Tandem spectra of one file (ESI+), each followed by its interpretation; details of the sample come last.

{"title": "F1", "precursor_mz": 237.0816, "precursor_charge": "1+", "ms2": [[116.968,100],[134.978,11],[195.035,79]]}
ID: Reads as calcium adduct ion (CaC8H21O3S+). Confidence 0.93. Elutes at 1079 s.

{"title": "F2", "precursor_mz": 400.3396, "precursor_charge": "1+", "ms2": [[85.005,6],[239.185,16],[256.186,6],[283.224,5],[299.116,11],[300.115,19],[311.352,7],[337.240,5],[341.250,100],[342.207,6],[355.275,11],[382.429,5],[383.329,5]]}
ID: Best ion formula, uncertain: C23H46NO4+. Some main peaks are unassigned, so the spectrum may be mixed. Elutes at 1074 s.

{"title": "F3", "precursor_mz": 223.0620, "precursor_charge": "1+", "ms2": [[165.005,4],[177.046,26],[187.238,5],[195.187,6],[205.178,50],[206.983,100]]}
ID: Reads as siloxane background ion. A better scan would help confirm this. Confidence 0.93. Elutes at 1076 s.

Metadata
Sample origin: Mus musculus
Instrument: LTQ Orbitrap Velos
Material: lung
Method: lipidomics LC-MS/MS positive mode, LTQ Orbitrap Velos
Time: 1 days
Title: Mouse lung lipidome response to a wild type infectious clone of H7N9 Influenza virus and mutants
Tags: omics, lipidomics, H7N9
